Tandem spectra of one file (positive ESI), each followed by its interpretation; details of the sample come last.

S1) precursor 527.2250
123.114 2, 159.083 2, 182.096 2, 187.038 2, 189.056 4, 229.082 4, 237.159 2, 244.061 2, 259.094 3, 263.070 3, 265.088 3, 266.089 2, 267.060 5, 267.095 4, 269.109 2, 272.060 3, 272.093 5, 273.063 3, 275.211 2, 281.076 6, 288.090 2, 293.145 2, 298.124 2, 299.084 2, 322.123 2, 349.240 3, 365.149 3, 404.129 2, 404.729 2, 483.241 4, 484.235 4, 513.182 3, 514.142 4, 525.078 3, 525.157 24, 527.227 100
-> Best ion formula, uncertain: C27H36NaO9+. A better scan would help confirm this. Elutes at 5.0 min.

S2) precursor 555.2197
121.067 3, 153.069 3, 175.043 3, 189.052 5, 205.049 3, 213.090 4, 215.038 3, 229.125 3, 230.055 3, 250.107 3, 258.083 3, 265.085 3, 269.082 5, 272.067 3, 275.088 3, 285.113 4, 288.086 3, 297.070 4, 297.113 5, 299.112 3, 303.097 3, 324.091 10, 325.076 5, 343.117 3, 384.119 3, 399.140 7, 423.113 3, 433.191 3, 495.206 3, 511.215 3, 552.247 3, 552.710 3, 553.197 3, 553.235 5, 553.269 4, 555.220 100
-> Best ion formula, uncertain: C28H36NaO10+. A better scan would help confirm this. Elutes at 5.0 min.

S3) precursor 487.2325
95.050 16 = C6H7O+, 103.041 22, 119.088 14, 123.080 18 = C8H11O+, 135.081 13 = C9H11O+, 145.101 21 = C11H13+, 149.096 18 = C10H13O+, 163.040 17, 175.038 34 = C10H7O3+, 175.150 13, 177.096 13, 189.054 41 = C11H9O3+, 205.051 19, 215.069 21 = C13H11O3+, 229.086 27 = C14H13O3+, 231.106 15, 235.112 14 = C17H15O+, 241.082 18, 243.103 43, 245.082 21 = C14H13O4+, 259.096 95 = C15H15O4+, 260.103 13 = C15H16O4+•, 267.104 76, 283.105 14, 285.112 100 = C17H17O4+, 286.116 14, 351.196 13 = C23H27O3+, 367.191 20 = C23H27O4+, 385.200 22 = C23H29O5+, 386.207 14 = C23H30O5+•, 413.105 13, 413.194 47 = C24H29O6+ (loss of C3H6O2), 467.319 17, 469.164 15, 469.227 13, 487.234 47 = C27H35O8+ (precursor)
-> Best ion formula, uncertain: C27H35O8+. Elutes at 5.0 min.

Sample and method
Species: Citrus sinensis
Acquired on: maXis 4G
Preparation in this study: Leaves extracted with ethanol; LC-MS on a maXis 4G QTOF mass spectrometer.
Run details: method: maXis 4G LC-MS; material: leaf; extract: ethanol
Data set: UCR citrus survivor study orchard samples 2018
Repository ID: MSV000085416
